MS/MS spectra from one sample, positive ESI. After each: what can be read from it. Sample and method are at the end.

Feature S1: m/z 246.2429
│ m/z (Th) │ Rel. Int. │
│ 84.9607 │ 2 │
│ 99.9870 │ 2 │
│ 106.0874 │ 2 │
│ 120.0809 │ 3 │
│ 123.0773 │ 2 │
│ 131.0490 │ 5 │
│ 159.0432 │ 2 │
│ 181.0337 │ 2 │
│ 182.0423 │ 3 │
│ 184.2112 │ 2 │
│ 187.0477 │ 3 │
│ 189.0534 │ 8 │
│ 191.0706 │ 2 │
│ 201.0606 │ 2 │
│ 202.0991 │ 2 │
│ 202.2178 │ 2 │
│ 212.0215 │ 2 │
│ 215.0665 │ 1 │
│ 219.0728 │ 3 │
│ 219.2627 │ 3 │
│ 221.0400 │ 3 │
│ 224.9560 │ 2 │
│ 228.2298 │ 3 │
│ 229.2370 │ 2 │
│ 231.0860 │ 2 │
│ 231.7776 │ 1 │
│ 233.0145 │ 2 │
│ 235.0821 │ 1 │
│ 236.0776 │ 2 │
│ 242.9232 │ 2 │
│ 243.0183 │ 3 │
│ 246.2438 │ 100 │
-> Best ion formula, uncertain: C14H32NO2+. RT = 253 s

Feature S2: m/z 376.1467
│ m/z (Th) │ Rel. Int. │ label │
│ 117.9223 │ 1 │  │
│ 130.0641 │ 16 │ C9H8N+ │
│ 149.0579 │ 1 │  │
│ 152.0742 │ 1 │  │
│ 156.0318 │ 1 │  │
│ 170.0595 │ 3 │ C11H8NO+ │
│ 179.0697 │ 1 │ C10H11O3+ loss of C8H11N3O3 │
│ 180.0846 │ 1 │  │
│ 186.0076 │ 1 │  │
│ 198.0550 │ 1 │ C12H8NO2+ loss of C6H14N2O4 │
│ 199.0853 │ 1 │ C12H11N2O+ loss of C6H11NO5 │
│ 221.0632 │ 1 │  │
│ 221.1038 │ 1 │  │
│ 224.0314 │ 1 │  │
│ 247.0616 │ 1 │ C13H11O5+ loss of C5H11N3O │
│ 264.1071 │ 1 │  │
│ 266.0803 │ 1 │ C16H12NO3+ loss of C2H10N2O3 │
│ 268.0984 │ 1 │ C16H14NO3+ loss of C2H8N2O3 │
│ 272.0782 │ 2 │  │
│ 274.1094 │ 1 │ C15H16NO4+ loss of C3H6N2O2 │
│ 279.0668 │ 1 │ C17H11O4+ loss of CH11N3O2 │
│ 299.0920 │ 1 │ C17H15O5+ loss of CH7N3O │
│ 312.1190 │ 2 │ C13H18N3O6+ loss of C5H4 │
│ 322.1254 │ 1 │ C16H20NO6+ loss of C2H2N2 │
│ 327.0872 │ 1 │  │
│ 343.0123 │ 1 │  │
│ 343.1502 │ 1 │  │
│ 348.1449 │ 1 │  │
│ 361.7940 │ 1 │  │
│ 362.1475 │ 1 │  │
│ 363.0263 │ 1 │  │
│ 376.1474 │ 100 │ C18H22N3O6+ precursor │
-> Best ion formula, uncertain: C18H22N3O6+. A better scan would help confirm this. RT = 237 s

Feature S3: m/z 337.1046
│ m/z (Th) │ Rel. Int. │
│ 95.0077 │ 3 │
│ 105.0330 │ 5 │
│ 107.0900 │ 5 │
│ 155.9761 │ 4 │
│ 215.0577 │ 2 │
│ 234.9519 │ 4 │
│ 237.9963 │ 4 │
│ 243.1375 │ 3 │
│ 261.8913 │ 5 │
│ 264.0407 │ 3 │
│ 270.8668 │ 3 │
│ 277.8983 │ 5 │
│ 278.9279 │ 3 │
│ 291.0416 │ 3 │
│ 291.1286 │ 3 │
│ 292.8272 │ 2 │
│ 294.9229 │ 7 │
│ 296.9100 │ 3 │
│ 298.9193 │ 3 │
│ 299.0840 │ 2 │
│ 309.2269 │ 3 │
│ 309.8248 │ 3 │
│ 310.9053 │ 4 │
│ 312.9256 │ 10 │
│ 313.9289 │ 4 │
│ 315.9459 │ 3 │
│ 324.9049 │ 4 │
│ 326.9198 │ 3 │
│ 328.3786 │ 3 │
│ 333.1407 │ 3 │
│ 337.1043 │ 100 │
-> Best ion formula, uncertain: C18H18NaO5+. Another ion of the same compound would help confirm this. RT = 248 s

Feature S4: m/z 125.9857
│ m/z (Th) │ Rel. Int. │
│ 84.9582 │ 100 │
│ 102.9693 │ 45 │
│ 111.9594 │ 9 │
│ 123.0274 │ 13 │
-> Probably not a sample metabolite as such: calcium adduct ion, CaC3H4NO2+. A better scan would help confirm this. RT = 241 s

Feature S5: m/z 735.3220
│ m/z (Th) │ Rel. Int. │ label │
│ 137.0613 │ 4 │  │
│ 147.1140 │ 3 │  │
│ 167.0694 │ 4 │ C9H11O3+ │
│ 185.1347 │ 4 │  │
│ 227.0955 │ 3 │  │
│ 228.0235 │ 3 │  │
│ 241.0919 │ 4 │  │
│ 253.1107 │ 4 │  │
│ 268.1741 │ 4 │  │
│ 278.2074 │ 3 │  │
│ 282.1438 │ 7 │  │
│ 287.2460 │ 4 │  │
│ 317.1195 │ 3 │  │
│ 337.1099 │ 3 │  │
│ 376.1491 │ 4 │  │
│ 376.6576 │ 7 │  │
│ 468.0948 │ 3 │  │
│ 470.7949 │ 3 │  │
│ 471.2926 │ 3 │  │
│ 483.0439 │ 5 │  │
│ 489.3261 │ 3 │  │
│ 509.1527 │ 4 │  │
│ 541.9585 │ 3 │  │
│ 547.8878 │ 4 │  │
│ 549.3180 │ 3 │  │
│ 555.1796 │ 4 │  │
│ 579.6822 │ 4 │  │
│ 609.6783 │ 3 │  │
│ 620.7770 │ 5 │  │
│ 643.2670 │ 3 │  │
│ 651.3203 │ 3 │  │
│ 705.1412 │ 3 │  │
│ 707.3427 │ 7 │  │
│ 733.2591 │ 4 │  │
│ 733.3137 │ 7 │  │
│ 735.3239 │ 100 │ C37H44N8NaO7+ precursor │
-> Best ion formula, uncertain: C37H44N8NaO7+. A better scan would help confirm this. RT = 238 s

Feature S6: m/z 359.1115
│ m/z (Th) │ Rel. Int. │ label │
│ 130.0715 │ 2 │  │
│ 153.0702 │ 2 │ C12H9+ │
│ 157.0680 │ 2 │  │
│ 162.0684 │ 2 │  │
│ 163.0753 │ 5 │ C10H11O2+ loss of C9H8O5 │
│ 205.0515 │ 2 │  │
│ 219.0743 │ 2 │  │
│ 222.9423 │ 2 │  │
│ 224.0426 │ 2 │  │
│ 233.0785 │ 2 │ C13H13O4+ loss of C6H6O3 │
│ 241.0576 │ 2 │  │
│ 270.0847 │ 2 │  │
│ 271.9203 │ 2 │  │
│ 284.8842 │ 3 │  │
│ 291.9657 │ 3 │  │
│ 297.1591 │ 2 │  │
│ 299.0825 │ 5 │  │
│ 299.8980 │ 3 │  │
│ 301.0685 │ 10 │ C16H13O6+ loss of C3H6O │
│ 311.0539 │ 6 │ C17H11O6+ loss of C2H8O │
│ 315.0902 │ 3 │  │
│ 317.0689 │ 3 │  │
│ 320.8683 │ 2 │  │
│ 326.0754 │ 21 │  │
│ 327.0807 │ 3 │  │
│ 329.0652 │ 23 │ C17H13O7+ loss of C2H6 │
│ 330.0692 │ 6 │  │
│ 334.9521 │ 2 │  │
│ 338.8778 │ 2 │  │
│ 340.8736 │ 3 │  │
│ 343.0776 │ 2 │  │
│ 344.0867 │ 9 │  │
│ 347.9072 │ 2 │  │
│ 353.0696 │ 2 │  │
│ 353.8680 │ 2 │  │
│ 359.1132 │ 100 │ C19H19O7+ precursor │
-> Ion C19H19O7+, likely [M+H]+ of C19H18O7; structure open. RT = 249 s

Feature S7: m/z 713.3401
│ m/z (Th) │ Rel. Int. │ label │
│ 125.0681 │ 3 │  │
│ 130.0649 │ 3 │ C9H8N+ │
│ 159.0956 │ 6 │  │
│ 167.1160 │ 4 │  │
│ 195.1185 │ 3 │  │
│ 212.1320 │ 6 │  │
│ 256.1447 │ 10 │ C15H18N3O+ │
│ 284.1411 │ 6 │  │
│ 306.1599 │ 3 │ C19H20N3O+ │
│ 315.0229 │ 3 │  │
│ 333.1636 │ 4 │  │
│ 353.1969 │ 3 │  │
│ 354.1960 │ 4 │  │
│ 355.1189 │ 4 │  │
│ 381.1917 │ 7 │  │
│ 382.1969 │ 3 │  │
│ 398.2236 │ 4 │ C26H28N3O+ │
│ 432.2283 │ 3 │  │
│ 474.2274 │ 3 │  │
│ 488.2367 │ 5 │  │
│ 501.9174 │ 3 │  │
│ 502.5262 │ 3 │  │
│ 512.0324 │ 3 │  │
│ 528.2640 │ 6 │  │
│ 529.2648 │ 3 │  │
│ 566.2684 │ 3 │  │
│ 586.2648 │ 3 │ C32H36N5O6+ loss of C5H9N3O │
│ 588.2820 │ 4 │ C32H38N5O6+ loss of C5H7N3O │
│ 614.1544 │ 3 │  │
│ 614.3096 │ 3 │ C33H40N7O5+ loss of C4H5NO2 │
│ 642.3116 │ 5 │  │
│ 685.3460 │ 31 │ C36H45N8O6+ loss of CO │
│ 686.3500 │ 19 │  │
│ 687.3517 │ 3 │  │
│ 710.7360 │ 3 │  │
│ 713.3391 │ 100 │ C37H45N8O7+ precursor │
-> Ion C37H45N8O7+, likely [M+H]+ of C37H44N8O7; structure open. A better scan would help confirm this. RT = 238 s.
Candidates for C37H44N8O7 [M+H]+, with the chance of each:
- CC1NC(=O)CNC(=O)CNC(=O)C(Cc2ccccc2)NC(=O)C(Cc2c[nH]c3ccccc23)NC(=O)C2CCCN2C(=O)C2CCCN2C1=O (in silico): 0.19
- not listed: 0.81

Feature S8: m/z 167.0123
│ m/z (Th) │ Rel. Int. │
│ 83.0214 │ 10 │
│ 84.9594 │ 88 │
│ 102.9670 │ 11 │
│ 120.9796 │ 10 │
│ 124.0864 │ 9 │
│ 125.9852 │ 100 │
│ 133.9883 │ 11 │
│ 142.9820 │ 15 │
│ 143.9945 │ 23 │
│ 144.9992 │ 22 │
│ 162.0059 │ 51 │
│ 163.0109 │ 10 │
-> Likely inorganic or metal-containing ion. RT = 239 s

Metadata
Species: Citrus sinensis
Acquired on: maXis 4G
Preparation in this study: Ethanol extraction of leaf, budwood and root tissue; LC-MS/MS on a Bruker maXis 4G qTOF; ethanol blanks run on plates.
Genotype: rootstock Swingle
Health: Sick
Strain: Hamlin scion
Extract: ethanol
Disease rating: 3
Material: Budwood
Setting: orchard grove
Project: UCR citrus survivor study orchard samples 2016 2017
